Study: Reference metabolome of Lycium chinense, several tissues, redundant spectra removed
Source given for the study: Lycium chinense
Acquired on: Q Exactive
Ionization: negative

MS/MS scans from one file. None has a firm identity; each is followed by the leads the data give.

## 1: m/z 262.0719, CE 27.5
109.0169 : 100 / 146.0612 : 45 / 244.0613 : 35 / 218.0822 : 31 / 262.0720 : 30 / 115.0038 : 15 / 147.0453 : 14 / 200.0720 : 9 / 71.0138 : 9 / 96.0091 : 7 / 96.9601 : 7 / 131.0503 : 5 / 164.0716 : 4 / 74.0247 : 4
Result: Precursor loses H2O to 244.0613, CO2 to 218.0822. Small ions: 146.0612 C9H8NO-, 115.0038 C4H3O4-, 96.0091 C4H2NO2-, 71.0138 C3H3O2-.

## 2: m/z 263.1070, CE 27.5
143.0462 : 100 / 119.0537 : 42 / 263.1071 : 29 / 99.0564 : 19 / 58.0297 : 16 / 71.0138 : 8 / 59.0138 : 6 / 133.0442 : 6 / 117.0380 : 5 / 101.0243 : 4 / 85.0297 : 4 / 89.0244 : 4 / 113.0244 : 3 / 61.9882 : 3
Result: Best ion formula, uncertain: C10H19N2O4S-.
Assigned peaks: 58.0297: C2H4NO-; 59.0138: C2H3O2-; 71.0138: C3H3O2-; 99.0564: C4H7N2O-; 101.0243: C4H5O3-; 117.0380: C5H9OS-; 119.0537: C5H11OS-; 133.0442: C4H9N2OS-; 143.0462: C5H7N2O3-; 263.1071: C10H19N2O4S- (precursor)

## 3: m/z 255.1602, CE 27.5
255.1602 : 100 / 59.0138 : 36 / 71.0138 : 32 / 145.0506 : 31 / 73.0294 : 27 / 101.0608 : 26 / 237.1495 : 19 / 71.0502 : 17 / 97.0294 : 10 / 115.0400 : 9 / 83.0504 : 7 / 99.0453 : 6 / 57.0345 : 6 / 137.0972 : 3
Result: Tentatively the lipid FA 14:2;O2 (C14H24O4, [M-H]-).
Assigned peaks: 57.0345: C3H5O-; 59.0138: C2H3O2-; 71.0138: C3H3O2-; 71.0502: C4H7O-; 73.0294: C3H5O2-; 83.0504: C5H7O-; 97.0294: C5H5O2-; 99.0453: C5H7O2-; 101.0608: C5H9O2-; 115.0400: C5H7O3-; 137.0972: C9H13O-; 145.0506: C6H9O4-; 237.1495: C14H21O3- loss of H2O; 255.1602: C14H23O4- (precursor)

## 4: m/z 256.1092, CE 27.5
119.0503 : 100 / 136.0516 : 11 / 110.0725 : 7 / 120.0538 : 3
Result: C14H14N3O2-; most likely C14H15N3O2 as [M-H]-. No structure assigned.
Ranked candidates for C14H15N3O2 [M-H]-: O=C(O)C1Cc2ncn(Cc3ccccc3)c2CN1 0.26; not listed 0.74
Assigned peaks: 110.0725: C5H8N3-; 119.0503: C8H7O-; 136.0516: C6H6N3O-

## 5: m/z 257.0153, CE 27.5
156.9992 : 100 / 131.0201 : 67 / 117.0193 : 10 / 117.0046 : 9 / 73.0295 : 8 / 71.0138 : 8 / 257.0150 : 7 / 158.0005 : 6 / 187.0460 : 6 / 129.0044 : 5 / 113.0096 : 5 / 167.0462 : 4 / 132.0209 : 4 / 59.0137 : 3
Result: No confident match or formula.

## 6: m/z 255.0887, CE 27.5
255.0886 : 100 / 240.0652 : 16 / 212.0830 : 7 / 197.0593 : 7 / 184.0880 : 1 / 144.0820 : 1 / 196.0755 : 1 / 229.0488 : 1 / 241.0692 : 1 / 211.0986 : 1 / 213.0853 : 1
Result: [M-H]- of C13H12N4O2, probably Lumiflavin, Cc1cc2nc3c(O)nc(=O)nc-3n(C)c2cc1C. Likely class: Pteridines and derivatives.
Ranked candidates for C13H12N4O2 [M-H]-: Lumiflavin, Cc1cc2nc3c(O)nc(=O)nc-3n(C)c2cc1C 0.74; 1,7,8-trimethylbenzo[g]pteridine-2,4-dione, Cc1cc2nc3c(=O)[nH]c(=O)n(C)c3nc2cc1C 0.06; not listed 0.20
Assigned peaks: 144.0820: C10H10N-; 184.0880: C11H10N3- loss of C2HNO2; 197.0593: C11H7N3O-•; 212.0830: C12H10N3O- loss of HNCO; 240.0652: C12H8N4O2-•; 255.0886: C13H11N4O2- (precursor)

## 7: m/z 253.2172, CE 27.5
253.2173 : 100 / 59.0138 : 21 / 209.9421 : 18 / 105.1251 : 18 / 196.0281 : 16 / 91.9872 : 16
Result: C16H29O2-; most likely C16H30O2 as [M-H]-. No structure assigned.

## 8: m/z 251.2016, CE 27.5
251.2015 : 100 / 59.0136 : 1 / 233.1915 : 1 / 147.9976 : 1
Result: C16H27O2-; most likely C16H28O2 as [M-H]-. No structure assigned.
Assigned peaks: 59.0136: C2H3O2-; 233.1915: C16H25O- loss of H2O; 251.2015: C16H27O2- (precursor)
